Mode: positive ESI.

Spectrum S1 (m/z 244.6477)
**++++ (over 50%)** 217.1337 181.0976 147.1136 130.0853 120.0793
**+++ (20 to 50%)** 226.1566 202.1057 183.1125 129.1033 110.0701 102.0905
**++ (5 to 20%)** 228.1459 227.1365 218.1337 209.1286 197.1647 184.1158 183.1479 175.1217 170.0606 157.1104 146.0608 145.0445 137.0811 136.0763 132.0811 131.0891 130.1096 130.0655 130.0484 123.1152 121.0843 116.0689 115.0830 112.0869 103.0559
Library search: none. No formula scored well. Eluted at 3.5 min.

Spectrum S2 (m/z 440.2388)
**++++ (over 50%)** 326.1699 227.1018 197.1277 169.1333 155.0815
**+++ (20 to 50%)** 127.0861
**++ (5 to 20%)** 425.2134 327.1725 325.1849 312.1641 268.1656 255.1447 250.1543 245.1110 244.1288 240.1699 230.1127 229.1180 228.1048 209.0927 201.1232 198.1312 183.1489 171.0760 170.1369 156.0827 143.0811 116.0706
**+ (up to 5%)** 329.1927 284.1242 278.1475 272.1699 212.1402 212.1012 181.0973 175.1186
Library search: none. Ranked ion formulas (unconfirmed): C21H34N3O7+ 0.23. Low-mass fragments fit 171.0760 C7H11N2O3+, 169.1333 C9H17N2O+, 143.0811 C6H11N2O2+, 116.0706 C5H10NO2+. Eluted at 3.5 min.

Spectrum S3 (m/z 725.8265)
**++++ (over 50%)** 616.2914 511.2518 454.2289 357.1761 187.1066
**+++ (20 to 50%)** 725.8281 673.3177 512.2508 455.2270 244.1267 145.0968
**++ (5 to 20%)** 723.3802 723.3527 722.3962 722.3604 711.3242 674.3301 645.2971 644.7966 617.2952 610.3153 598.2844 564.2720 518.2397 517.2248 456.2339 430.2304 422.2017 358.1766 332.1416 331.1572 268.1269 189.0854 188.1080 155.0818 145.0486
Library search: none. No formula scored well. Low-mass fragments fit 145.0968 C6H13N2O2+. Eluted at 3.5 min.

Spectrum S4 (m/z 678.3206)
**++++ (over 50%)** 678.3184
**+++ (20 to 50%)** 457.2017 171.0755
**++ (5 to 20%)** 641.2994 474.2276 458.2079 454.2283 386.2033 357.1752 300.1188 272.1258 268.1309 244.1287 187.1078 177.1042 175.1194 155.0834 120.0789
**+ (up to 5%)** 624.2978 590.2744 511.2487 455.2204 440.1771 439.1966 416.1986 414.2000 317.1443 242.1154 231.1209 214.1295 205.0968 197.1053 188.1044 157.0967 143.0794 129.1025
Best ion formula, uncertain: C29H44N9O10+. Eluted at 3.5 min.
Peak formulas, by exact mass: m/z 129.1025 C6H13N2O+ | m/z 157.0967 C7H13N2O2+ | m/z 171.0755 C7H11N2O3+ | m/z 187.1078 C8H15N2O3+ | m/z 205.0968 C11H13N2O2+ | m/z 214.1295 C8H16N5O2+ | m/z 455.2204 C14H31N8O9+ | m/z 457.2017 C18H29N6O8+ | m/z 511.2487 C22H35N6O8+ loss of C7H9N3O2 | m/z 624.2978 C27H42N7O10+ loss of C2H2N2 | m/z 678.3184 C29H44N9O10+ precursor

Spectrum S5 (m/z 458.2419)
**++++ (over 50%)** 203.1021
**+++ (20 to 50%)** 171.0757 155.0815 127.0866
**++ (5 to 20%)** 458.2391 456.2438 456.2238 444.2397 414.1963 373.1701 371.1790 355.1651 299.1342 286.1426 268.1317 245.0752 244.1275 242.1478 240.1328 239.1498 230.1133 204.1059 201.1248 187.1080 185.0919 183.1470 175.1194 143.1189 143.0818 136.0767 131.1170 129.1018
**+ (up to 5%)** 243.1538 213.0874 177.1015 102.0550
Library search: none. No formula scored well. Low-mass fragments fit 171.0757 C7H11N2O3+, 129.1018 C6H13N2O+, 127.0866 C6H11N2O+. Eluted at 3.6 min.

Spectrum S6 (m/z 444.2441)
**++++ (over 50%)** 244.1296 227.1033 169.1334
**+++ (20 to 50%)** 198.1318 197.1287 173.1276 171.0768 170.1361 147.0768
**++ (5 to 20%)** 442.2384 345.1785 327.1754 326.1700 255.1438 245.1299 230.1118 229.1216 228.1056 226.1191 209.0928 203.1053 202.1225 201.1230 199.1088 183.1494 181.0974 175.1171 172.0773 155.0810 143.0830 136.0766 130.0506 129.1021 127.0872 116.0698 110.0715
Ion C19H34N5O7+, likely [M+H]+ of C19H33N5O7; structure open. Eluted at 3.6 min.
Peak formulas, by exact mass: m/z 110.0715 C5H8N3+ | m/z 116.0698 C5H10NO2+ | m/z 127.0872 C6H11N2O+ | m/z 129.1021 C6H13N2O+ | m/z 147.0768 C5H11N2O3+ | m/z 155.0810 C7H11N2O2+ | m/z 169.1334 C9H17N2O+ | m/z 171.0768 C7H11N2O3+ | m/z 173.1276 C8H17N2O2+ | m/z 181.0974 C9H13N2O2+ | m/z 183.1494 C10H19N2O+ | m/z 197.1287 C10H17N2O2+ | m/z 201.1230 C9H17N2O3+ | m/z 202.1225 C13H16NO+ | m/z 203.1053 C13H15O2+ | m/z 229.1216 C15H17O2+ | m/z 230.1118 C9H16N3O4+ | m/z 326.1700 C15H24N3O5+ loss of C4H10N2O2

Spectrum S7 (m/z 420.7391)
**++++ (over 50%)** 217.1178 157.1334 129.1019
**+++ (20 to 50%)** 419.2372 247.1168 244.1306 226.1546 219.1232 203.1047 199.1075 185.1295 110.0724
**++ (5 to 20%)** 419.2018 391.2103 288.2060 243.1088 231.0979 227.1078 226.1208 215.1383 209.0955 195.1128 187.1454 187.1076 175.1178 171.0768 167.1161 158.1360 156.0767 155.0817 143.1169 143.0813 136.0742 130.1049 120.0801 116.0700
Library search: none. No formula scored well. Low-mass fragments fit 157.1334 C8H17N2O+, 143.0813 C6H11N2O2+, 129.1019 C6H13N2O+, 120.0801 C8H10N+, 116.0700 C5H10NO2+. Eluted at 3.6 min.

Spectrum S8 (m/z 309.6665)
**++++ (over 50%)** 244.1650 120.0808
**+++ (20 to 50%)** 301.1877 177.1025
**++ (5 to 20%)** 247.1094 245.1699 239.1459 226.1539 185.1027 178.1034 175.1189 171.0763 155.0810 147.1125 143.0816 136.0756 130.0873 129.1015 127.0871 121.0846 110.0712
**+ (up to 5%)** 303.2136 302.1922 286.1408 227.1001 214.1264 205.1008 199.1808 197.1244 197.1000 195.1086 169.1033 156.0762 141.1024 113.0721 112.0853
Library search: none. No formula scored well. Eluted at 3.6 min.

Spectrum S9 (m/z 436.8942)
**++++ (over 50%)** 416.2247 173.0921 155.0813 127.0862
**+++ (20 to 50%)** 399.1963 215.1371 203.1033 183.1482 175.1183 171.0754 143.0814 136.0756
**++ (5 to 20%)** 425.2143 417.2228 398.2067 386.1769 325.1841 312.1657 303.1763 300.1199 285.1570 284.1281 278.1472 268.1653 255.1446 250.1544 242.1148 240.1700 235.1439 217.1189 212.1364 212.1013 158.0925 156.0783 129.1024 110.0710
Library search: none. No formula scored well. Low-mass fragments fit 171.0754 C7H11N2O3+, 155.0813 C7H11N2O2+, 143.0814 C6H11N2O2+, 136.0756 C8H10NO+, 129.1024 C6H13N2O+, 127.0862 C6H11N2O+, 110.0710 C5H8N3+. Eluted at 3.6 min.

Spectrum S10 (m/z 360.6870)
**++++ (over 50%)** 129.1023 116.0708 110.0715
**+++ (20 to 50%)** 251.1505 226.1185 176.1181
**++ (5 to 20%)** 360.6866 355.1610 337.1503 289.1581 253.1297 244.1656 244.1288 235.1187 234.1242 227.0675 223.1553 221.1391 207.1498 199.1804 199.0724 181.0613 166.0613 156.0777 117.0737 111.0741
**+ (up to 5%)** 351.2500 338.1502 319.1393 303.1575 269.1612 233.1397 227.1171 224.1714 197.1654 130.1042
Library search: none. No formula scored well. Low-mass fragments fit 129.1023 C6H13N2O+, 116.0708 C5H10NO2+. Eluted at 3.6 min.

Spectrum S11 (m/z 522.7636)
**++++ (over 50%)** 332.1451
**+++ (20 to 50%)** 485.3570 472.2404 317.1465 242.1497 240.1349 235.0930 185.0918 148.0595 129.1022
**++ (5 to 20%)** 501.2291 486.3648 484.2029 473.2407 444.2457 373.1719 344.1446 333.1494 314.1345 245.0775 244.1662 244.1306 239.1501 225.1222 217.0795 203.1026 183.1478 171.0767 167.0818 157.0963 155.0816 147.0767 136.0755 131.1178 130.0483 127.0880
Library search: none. No formula scored well. Low-mass fragments fit 136.0755 C8H10NO+, 131.1178 C6H15N2O+, 129.1022 C6H13N2O+. Eluted at 3.6 min.

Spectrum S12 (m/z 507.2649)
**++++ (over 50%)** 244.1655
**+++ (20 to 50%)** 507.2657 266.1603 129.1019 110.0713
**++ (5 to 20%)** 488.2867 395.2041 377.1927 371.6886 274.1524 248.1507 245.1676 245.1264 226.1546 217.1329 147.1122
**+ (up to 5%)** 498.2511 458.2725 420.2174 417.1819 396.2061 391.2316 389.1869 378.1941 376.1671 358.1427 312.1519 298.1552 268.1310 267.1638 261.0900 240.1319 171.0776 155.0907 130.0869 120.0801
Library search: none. No formula scored well. Low-mass fragments fit 147.1122 C6H15N2O2+, 129.1019 C6H13N2O+. Eluted at 3.7 min.

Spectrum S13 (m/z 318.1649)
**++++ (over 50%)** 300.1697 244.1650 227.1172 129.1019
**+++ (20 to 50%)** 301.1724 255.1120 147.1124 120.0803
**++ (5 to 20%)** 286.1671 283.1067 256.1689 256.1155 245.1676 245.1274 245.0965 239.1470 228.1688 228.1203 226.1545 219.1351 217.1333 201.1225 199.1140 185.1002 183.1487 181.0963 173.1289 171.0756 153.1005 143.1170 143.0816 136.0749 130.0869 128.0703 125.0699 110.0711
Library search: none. No formula scored well. Neutral losses: C2H2O3 to 244.1650. Low-mass fragments fit 171.0756 C7H11N2O3+, 147.1124 C6H15N2O2+, 129.1019 C6H13N2O+, 128.0703 C6H10NO2+, 120.0803 C8H10N+. Eluted at 3.7 min.

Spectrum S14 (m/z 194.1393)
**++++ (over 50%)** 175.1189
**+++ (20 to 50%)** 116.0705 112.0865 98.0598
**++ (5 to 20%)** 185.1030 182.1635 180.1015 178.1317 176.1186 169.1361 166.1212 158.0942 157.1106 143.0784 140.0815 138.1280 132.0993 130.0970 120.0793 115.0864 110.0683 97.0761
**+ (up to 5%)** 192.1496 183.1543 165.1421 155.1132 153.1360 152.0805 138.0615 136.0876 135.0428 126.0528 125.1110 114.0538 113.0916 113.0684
Best ion formula, uncertain: C9H16N5+. The call may need more than this one scan. Much of the strong signal is not assigned to this ion. Eluted at 3.7 min.

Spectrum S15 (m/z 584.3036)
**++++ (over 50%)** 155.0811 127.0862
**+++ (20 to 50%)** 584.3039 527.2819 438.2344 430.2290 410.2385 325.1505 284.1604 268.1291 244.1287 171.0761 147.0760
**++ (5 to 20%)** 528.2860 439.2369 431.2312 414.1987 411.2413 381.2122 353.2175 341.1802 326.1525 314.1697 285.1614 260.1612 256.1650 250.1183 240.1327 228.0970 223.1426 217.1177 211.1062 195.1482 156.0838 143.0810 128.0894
Ion C25H42N7O9+, likely [M+H]+ of C25H41N7O9; structure open. Eluted at 3.7 min.
Peak formulas, by exact mass: m/z 127.0862 C6H11N2O+ | m/z 143.0810 C6H11N2O2+ | m/z 147.0760 C5H11N2O3+ | m/z 155.0811 C7H11N2O2+ | m/z 171.0761 C7H11N2O3+ | m/z 195.1482 C11H19N2O+ | m/z 217.1177 C9H17N2O4+ | m/z 223.1426 C12H19N2O2+ | m/z 228.0970 C9H14N3O4+ | m/z 240.1327 C11H18N3O3+ | m/z 250.1183 C12H16N3O3+ | m/z 256.1650 C12H22N3O3+ | m/z 260.1612 C12H18N7+ | m/z 314.1697 C14H24N3O5+ | m/z 325.1505 C14H21N4O5+ | m/z 430.2290 C18H32N5O7+ loss of C7H10N2O2 | m/z 438.2344 C20H32N5O6+ loss of C5H10N2O3 | m/z 527.2819 C23H39N6O8+ loss of C2H3NO | m/z 584.3039 C25H42N7O9+ precursor

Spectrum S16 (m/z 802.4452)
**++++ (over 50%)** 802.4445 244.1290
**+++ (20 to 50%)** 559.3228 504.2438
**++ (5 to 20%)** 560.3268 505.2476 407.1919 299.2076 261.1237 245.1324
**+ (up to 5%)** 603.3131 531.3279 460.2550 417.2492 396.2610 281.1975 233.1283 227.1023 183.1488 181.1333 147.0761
Tentatively CC(NC(=O)C(N)CCCCN)C(=O)NC(C(=O)N1CCCC1C(=O)NC(Cc1ccc(O)cc1)C(=O)N1CCCC1C(=O)NC(CCC(N)=O)C(=O)O)C(C)C or a related isomer (C38H59N9O10, [M+H]+). Likely class: Carboxylic acids and derivatives. Eluted at 3.7 min.
Candidates for C38H59N9O10 [M+H]+, with the chance of each: CC(NC(=O)C(N)CCCCN)C(=O)NC(C(=O)N1CCCC1C(=O)NC(Cc1ccc(O)cc1)C(=O)N1CCCC1C(=O)NC(CCC(N)=O)C(=O)O)C(C)C (0.52) | CC(N)C(=O)NC(CCCCN)C(=O)NC(C(=O)N1CCCC1C(=O)NC(Cc1ccc(O)cc1)C(=O)N1CCCC1C(=O)NC(CCC(N)=O)C(=O)O)C(C)C (in silico) (0.04) | something else (0.44)
Peak formulas, by exact mass: m/z 147.0761 C5H11N2O3+ | m/z 233.1283 C13H17N2O2+ | m/z 261.1237 C14H17N2O3+ | m/z 299.2076 C14H27N4O3+ | m/z 504.2438 C24H34N5O7+ | m/z 802.4445 C38H60N9O10+ precursor

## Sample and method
Organism: Cutibacterium acnes
MS platform: maXis
Material: culture XAD16 extract
Treatment: monoculture
Strain: KPA171202
Extract: methanol-water (4:1)
Medium: BHI with XAD16
Method: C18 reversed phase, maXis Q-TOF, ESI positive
Setting: anaerobic
Project: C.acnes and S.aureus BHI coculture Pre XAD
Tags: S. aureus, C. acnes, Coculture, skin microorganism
